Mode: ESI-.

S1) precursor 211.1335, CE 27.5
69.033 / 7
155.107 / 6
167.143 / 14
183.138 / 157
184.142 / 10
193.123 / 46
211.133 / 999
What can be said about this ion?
Precursor loses H2O to 193.123, CO to 183.138.

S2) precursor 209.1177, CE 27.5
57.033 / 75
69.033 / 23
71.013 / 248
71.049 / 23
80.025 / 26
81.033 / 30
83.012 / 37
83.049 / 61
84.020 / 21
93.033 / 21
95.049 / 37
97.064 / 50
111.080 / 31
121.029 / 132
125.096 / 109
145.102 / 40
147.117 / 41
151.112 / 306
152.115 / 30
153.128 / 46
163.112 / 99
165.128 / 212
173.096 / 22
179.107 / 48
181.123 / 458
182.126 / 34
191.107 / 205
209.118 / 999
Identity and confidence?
Best ion formula, uncertain: C12H17O3-. The call may need more than this one scan.

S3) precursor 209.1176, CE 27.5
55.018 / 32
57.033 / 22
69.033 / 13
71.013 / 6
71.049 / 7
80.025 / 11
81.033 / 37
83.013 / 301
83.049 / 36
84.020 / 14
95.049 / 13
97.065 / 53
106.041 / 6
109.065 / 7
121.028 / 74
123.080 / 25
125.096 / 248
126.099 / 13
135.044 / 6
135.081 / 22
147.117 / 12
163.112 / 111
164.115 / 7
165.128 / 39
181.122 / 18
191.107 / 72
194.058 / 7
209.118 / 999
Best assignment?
Precursor loses H2O to 191.107, CO2 to 165.128, CH2O2 to 163.112.

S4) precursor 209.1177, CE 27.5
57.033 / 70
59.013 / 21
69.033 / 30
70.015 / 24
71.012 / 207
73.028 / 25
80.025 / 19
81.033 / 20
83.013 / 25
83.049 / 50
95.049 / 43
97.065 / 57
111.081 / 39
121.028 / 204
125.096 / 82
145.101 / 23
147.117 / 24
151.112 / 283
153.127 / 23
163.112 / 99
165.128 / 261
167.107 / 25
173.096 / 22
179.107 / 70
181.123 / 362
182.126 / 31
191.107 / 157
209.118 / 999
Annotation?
Best ion formula, uncertain: C12H17O3-. The call may need more than this one scan.

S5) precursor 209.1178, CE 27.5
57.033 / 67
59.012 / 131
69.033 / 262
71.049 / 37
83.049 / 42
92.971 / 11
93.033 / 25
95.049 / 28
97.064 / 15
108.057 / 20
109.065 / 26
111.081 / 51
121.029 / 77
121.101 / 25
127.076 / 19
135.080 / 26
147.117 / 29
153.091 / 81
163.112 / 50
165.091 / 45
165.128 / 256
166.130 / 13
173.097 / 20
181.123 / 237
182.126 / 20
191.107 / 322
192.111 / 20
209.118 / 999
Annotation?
Best ion formula, uncertain: C12H17O3-. The call may need more than this one scan.

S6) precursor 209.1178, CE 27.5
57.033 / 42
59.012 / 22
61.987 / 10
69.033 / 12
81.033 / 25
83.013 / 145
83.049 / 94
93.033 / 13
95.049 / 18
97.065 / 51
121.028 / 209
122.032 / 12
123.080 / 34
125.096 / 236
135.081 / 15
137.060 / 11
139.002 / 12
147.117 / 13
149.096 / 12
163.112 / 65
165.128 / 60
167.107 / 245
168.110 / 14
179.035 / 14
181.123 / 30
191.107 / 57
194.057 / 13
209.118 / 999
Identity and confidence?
Best ion formula, uncertain: C12H17O3-. The call may need more than this one scan.

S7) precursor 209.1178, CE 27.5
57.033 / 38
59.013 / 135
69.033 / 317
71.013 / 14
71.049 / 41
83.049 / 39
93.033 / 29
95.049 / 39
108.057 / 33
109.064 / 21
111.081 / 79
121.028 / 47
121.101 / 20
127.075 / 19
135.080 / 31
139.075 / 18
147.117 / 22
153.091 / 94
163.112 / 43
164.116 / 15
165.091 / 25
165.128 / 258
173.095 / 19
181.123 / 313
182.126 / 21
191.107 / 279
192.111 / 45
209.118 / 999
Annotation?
Best ion formula, uncertain: C12H17O3-. The call may need more than this one scan.

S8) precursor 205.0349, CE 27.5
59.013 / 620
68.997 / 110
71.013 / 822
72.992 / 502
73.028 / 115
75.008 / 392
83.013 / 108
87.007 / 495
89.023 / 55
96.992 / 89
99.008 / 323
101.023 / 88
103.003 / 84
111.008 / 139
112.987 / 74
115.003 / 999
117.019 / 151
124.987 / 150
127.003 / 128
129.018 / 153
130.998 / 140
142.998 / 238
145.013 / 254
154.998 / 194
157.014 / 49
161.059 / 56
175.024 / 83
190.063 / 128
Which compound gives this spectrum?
Best ion formula, uncertain: C7H9O7-. The call may need more than this one scan.

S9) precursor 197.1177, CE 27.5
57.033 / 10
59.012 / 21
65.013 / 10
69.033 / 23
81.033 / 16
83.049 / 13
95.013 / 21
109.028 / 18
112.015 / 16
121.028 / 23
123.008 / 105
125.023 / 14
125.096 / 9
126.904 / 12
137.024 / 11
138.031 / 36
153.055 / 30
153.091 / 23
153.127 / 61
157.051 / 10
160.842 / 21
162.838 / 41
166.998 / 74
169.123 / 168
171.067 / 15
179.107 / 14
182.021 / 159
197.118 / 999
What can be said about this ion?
Best ion formula, uncertain: C11H17O3-. The call may need more than this one scan.

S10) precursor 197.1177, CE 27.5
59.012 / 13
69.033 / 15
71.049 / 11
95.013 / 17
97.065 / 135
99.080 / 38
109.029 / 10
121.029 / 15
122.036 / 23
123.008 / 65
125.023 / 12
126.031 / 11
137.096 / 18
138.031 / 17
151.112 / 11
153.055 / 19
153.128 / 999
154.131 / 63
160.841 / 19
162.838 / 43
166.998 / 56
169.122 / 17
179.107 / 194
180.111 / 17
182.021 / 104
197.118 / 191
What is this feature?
Precursor loses H2O to 179.107, CO2 to 153.128.

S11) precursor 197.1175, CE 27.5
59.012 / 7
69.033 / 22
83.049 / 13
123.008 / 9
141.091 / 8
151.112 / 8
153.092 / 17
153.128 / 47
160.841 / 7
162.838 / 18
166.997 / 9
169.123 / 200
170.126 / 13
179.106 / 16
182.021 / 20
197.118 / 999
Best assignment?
Precursor loses CO to 169.123, CO2 to 153.128.

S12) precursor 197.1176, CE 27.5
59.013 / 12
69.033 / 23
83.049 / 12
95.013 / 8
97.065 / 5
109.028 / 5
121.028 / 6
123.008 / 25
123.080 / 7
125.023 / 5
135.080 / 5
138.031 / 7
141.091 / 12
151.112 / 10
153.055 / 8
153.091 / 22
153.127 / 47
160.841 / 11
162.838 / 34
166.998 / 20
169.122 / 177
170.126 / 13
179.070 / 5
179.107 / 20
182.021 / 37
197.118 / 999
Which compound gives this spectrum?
Best ion formula, uncertain: C11H17O3-. The call may need more than this one scan.

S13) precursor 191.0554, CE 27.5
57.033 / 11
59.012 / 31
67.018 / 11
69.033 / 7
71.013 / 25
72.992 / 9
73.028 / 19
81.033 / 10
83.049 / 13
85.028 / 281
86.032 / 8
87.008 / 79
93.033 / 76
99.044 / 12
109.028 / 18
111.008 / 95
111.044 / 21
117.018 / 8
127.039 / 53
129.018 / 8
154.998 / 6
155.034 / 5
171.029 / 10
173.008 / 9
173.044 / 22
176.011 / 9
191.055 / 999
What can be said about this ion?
Best ion formula, uncertain: C7H11O6-. The call may need more than this one scan.

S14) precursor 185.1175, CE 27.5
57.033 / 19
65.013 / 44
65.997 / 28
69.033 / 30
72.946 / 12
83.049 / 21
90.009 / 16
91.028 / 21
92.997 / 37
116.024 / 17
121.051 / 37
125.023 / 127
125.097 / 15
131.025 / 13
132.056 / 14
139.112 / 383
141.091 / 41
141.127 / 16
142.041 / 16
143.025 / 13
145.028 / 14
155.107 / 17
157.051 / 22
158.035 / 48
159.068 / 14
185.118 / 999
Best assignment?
Precursor loses CH2O2 to 139.112.

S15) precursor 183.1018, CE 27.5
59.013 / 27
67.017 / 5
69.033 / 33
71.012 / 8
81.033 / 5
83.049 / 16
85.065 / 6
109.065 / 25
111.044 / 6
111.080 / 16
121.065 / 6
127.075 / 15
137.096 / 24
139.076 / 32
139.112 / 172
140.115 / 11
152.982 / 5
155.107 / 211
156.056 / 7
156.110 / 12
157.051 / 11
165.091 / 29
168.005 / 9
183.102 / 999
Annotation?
Precursor loses H2O to 165.091, CO to 155.107, CO2 to 139.112, CH2O2 to 137.096.

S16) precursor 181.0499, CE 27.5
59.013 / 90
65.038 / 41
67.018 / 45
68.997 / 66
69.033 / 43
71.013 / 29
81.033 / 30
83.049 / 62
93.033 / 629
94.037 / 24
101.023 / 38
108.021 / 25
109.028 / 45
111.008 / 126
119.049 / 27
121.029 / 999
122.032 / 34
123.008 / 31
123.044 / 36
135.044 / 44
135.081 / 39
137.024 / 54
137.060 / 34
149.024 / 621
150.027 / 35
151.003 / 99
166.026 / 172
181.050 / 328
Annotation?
Best ion formula, uncertain: C9H9O4-. The call may need more than this one scan.

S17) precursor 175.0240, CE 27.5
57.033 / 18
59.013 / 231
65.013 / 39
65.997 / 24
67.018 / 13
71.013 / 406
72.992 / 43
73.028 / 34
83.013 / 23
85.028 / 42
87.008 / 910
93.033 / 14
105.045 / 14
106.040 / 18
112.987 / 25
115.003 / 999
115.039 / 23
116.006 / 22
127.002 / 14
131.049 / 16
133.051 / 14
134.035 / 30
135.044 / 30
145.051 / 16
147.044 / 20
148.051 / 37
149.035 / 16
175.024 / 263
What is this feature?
Best ion formula, uncertain: C6H7O6-. The call may need more than this one scan.

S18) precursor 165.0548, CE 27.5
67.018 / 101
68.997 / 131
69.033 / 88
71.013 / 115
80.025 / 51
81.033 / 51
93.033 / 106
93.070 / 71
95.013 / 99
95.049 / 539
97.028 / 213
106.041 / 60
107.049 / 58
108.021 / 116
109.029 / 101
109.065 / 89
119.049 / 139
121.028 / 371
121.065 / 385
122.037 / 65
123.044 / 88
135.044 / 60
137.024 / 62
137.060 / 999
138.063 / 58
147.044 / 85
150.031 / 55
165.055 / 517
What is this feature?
Precursor loses CO to 137.060, CO2 to 121.065, CH2O2 to 119.049. Fragments with one fitting formula: 150.031 C6H4N3O2-, 108.021 C4H2N3O-, 106.041 C5H4N3-, 80.025 C3H2N3-.

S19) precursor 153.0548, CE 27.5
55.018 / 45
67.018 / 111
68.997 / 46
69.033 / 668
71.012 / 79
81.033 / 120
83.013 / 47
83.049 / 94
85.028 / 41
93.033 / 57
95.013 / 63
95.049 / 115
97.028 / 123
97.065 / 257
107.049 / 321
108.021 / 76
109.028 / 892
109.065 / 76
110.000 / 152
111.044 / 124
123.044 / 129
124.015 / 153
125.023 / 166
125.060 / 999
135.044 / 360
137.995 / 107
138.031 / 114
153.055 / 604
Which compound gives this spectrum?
Precursor loses H2O to 135.044, CO to 125.060, C2H4 to 125.023, CH2O2 to 107.049. Fragments with one fitting formula: 138.031 C5H4N3O2-, 108.021 C4H2N3O-.

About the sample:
Study organism: Lonicera japonica
Acquired on: Q Exactive
Dataset: Reference metabolome of Lonicera japonica, several tissues, redundant spectra removed
